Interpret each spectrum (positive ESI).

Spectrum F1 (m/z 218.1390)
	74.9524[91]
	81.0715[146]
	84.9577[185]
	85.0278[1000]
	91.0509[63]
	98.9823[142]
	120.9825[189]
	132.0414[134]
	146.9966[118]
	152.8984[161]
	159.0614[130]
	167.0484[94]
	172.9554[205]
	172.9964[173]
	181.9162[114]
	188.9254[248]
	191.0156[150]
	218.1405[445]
The ion is C10H20NO4+. Some main peaks are unassigned, so the spectrum may be mixed. RT 0.7 min.

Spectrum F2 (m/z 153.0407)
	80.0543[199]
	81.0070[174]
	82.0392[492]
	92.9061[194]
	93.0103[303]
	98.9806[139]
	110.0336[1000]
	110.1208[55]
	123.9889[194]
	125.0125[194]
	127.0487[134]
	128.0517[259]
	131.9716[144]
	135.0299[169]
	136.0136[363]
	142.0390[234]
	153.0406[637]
Ion C5H5N4O2+, likely [M+H]+ of C5H4N4O2; structure open. RT 0.5 min.

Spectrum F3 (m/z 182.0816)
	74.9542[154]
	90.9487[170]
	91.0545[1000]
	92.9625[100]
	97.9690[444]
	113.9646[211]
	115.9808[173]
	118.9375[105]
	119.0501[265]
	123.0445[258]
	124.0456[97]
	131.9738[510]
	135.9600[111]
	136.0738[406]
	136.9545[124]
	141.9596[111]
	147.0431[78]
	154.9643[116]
The ion is C9H12NO3+. Some main peaks are unassigned, so the spectrum may be mixed. RT 0.5 min.

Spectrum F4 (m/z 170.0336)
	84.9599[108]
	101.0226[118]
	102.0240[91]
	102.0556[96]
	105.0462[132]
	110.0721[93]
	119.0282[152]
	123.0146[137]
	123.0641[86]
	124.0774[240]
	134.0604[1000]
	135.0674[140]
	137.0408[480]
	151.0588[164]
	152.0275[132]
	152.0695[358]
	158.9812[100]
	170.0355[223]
No confident formula. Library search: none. RT 0.3 min.

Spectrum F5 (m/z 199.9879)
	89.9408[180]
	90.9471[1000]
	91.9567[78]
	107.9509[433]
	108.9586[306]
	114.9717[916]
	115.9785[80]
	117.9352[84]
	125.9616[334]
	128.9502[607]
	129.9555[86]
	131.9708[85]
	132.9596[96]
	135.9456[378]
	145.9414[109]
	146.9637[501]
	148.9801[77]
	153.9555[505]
Likely inorganic or metal-containing ion. RT 0.2 min.

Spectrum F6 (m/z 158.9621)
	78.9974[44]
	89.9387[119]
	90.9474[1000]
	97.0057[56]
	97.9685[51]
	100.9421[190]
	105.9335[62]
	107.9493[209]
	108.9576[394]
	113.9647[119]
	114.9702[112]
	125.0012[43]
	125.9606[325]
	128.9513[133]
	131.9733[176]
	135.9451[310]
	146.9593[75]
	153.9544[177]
Likely inorganic or metal-containing ion. RT 0.2 min.

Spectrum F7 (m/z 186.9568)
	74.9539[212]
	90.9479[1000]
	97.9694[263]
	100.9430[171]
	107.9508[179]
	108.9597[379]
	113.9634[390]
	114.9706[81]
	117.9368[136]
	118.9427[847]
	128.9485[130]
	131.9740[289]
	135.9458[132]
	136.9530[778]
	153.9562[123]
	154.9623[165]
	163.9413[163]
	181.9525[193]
Likely inorganic or metal-containing ion. RT 0.2 min.

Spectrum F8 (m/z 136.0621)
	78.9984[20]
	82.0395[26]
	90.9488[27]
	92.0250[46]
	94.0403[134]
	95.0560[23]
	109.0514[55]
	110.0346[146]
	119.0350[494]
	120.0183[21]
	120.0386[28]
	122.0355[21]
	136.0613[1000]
Tentative composition C5H6N5+. This spectrum alone may not be enough to confirm it. RT 0.7 min.
Peak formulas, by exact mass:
  m/z 82.0395 C3H4N3+ loss of C2H2N2
  m/z 92.0250 C4H2N3+ loss of CH4N2
  m/z 94.0403 C4H4N3+ loss of CH2N2
  m/z 109.0514 C4H5N4+ loss of HCN
  m/z 119.0350 C5H3N4+ loss of NH3
  m/z 136.0613 precursor

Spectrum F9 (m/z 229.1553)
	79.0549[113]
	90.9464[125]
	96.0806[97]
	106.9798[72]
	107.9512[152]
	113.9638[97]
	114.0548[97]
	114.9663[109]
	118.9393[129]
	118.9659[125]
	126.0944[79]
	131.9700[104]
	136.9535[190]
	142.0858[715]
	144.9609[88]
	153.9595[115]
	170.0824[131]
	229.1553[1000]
Tentative composition C11H21N2O3+. This spectrum alone may not be enough to confirm it. RT 0.9 min.

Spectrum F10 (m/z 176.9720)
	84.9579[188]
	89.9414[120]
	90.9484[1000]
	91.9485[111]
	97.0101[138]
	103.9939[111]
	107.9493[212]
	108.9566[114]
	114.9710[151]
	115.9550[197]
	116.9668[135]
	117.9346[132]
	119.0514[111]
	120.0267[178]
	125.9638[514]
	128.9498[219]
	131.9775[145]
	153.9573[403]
Tentative composition CH7O6P2+. Some main peaks are unassigned, so the spectrum may be mixed. RT 0.2 min.

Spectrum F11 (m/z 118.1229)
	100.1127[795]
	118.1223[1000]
Ion C6H16NO+, likely [M+H]+ of C6H15NO; structure open. A better scan would help confirm this. RT 0.3 min.
Peak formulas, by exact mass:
  m/z 100.1127 C6H14N+ loss of H2O
  m/z 118.1223 precursor
Possible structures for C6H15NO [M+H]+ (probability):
  N,N-Diethylethanolamine, CCN(CC)CCO 31%
  1-(dimethylamino)-2-methylpropan-1-ol, CC(C)C(O)N(C)C 3%
  none of these 66%

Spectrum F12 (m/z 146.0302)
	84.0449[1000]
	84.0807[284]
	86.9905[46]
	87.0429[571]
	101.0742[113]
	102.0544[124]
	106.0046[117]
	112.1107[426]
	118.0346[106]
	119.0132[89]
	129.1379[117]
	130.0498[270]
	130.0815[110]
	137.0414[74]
Neutral losses: CO to 118.0346. No confident formula. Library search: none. RT 0.3 min.

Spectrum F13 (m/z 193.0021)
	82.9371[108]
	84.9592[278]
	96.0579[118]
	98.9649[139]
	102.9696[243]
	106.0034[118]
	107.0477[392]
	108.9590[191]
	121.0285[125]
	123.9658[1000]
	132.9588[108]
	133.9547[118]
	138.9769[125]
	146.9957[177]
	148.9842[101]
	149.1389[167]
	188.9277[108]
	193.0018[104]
Neutral losses: CH2O2 to 146.9957. No confident formula. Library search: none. RT 0.8 min.

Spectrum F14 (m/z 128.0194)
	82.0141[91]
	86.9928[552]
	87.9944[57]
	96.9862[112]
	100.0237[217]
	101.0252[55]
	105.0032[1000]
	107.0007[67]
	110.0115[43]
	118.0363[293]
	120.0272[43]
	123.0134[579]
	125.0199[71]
Likely magnesium adduct ion: MgC3H6NO3+. RT 0.2 min.

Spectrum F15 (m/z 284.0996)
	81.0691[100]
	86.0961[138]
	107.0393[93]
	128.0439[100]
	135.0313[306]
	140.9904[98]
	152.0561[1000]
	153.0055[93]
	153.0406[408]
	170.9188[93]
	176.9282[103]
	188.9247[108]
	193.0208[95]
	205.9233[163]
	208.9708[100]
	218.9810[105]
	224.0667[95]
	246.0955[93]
Ion C10H14N5O5+, likely [M+H]+ of C10H13N5O5; structure open. Class: Purine nucleosides. RT 0.5 min.
Peak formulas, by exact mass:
  m/z 81.0691 C6H9+
  m/z 153.0406 C5H5N4O2+ loss of C5H9NO3
  m/z 224.0667 C9H10N3O4+ loss of CH4N2O

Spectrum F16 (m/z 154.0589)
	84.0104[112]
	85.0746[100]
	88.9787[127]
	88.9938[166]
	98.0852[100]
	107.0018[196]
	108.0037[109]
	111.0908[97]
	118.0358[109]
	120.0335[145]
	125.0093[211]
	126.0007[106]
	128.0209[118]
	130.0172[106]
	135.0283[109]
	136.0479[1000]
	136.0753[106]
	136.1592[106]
The ion is C4H9N3NaO2+. Another ion of the same compound would help confirm this. Some main peaks are unassigned, so the spectrum may be mixed. RT 0.3 min.

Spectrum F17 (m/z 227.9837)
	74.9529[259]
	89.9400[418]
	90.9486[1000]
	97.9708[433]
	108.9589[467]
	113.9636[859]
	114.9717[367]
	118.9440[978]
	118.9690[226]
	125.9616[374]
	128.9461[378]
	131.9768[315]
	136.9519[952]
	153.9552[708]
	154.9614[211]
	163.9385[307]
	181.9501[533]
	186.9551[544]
Likely inorganic or metal-containing ion. RT 0.2 min.

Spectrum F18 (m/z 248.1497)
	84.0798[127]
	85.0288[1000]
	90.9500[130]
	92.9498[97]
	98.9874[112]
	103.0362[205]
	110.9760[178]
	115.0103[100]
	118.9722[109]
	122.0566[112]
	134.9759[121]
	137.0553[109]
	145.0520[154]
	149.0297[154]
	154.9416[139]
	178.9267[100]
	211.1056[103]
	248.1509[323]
Tentative composition C11H22NO5+. RT 0.5 min.

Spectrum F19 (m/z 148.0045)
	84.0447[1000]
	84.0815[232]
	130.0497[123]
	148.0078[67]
Tentative composition C2H7NNaO3S+. This spectrum alone may not be enough to confirm it. Some main peaks are unassigned, so the spectrum may be mixed. RT 0.3 min.

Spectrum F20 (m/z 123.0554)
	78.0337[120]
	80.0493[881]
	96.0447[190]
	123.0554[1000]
[M+H]+ of C6H6N2O; probably Nicotinamide, NC(=O)c1cccnc1 or a near isomer. Class: Pyridines and derivatives. RT 0.4 min.
Peak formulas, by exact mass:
  m/z 78.0337 C5H4N+ loss of CH3NO
  m/z 80.0493 C5H6N+ loss of HNCO
  m/z 96.0447 C5H6NO+ loss of HCN
  m/z 123.0554 precursor
Possible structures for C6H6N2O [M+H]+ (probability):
  Nicotinamide, NC(=O)c1cccnc1 46%
  none of these 54%

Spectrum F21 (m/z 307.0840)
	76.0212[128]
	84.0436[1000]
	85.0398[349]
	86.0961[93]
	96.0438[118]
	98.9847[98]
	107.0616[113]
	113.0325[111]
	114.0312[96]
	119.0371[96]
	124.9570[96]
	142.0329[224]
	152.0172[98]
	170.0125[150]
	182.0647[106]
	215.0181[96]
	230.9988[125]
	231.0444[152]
Low-mass fragments fit 86.0961 C5H12N+, 85.0398 C3H5N2O+. No confident formula. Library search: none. RT 0.5 min.

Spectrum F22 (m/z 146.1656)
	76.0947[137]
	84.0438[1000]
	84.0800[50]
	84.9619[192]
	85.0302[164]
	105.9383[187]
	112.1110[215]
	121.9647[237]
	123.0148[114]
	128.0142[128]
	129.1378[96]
Ion C7H20N3+, likely [M+H]+ of C7H19N3; structure open. Some main peaks are unassigned, so the spectrum may be mixed. RT 0.4 min.

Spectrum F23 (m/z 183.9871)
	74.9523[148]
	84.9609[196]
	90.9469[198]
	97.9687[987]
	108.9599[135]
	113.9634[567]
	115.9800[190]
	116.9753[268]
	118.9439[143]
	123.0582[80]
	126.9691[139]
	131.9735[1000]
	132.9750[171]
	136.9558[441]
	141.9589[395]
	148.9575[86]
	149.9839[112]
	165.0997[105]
Likely inorganic or metal-containing ion. RT 0.8 min.

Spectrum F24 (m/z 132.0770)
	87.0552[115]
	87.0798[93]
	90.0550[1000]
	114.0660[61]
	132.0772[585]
[M+H]+ of C4H9N3O2, probably Creatine, CN(CC(=O)O)C(=N)N. Class: Carboxylic acids and derivatives. RT 0.3 min.
Peak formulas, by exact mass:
  m/z 87.0552 C3H7N2O+ loss of CH3NO
  m/z 90.0550 C3H8NO2+ loss of CH2N2
  m/z 114.0660 C4H8N3O+ loss of H2O
  m/z 132.0772 precursor
Possible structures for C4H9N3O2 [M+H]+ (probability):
  Creatine, CN(CC(=O)O)C(=N)N 86%
  none of these 14%

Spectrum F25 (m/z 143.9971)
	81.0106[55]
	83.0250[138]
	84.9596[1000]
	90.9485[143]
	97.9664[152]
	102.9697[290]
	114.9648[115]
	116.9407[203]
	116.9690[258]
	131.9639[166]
Likely inorganic or metal-containing ion. RT 0.8 min.

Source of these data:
Instrument: maXis
Run details: run type: pooled QC
Study: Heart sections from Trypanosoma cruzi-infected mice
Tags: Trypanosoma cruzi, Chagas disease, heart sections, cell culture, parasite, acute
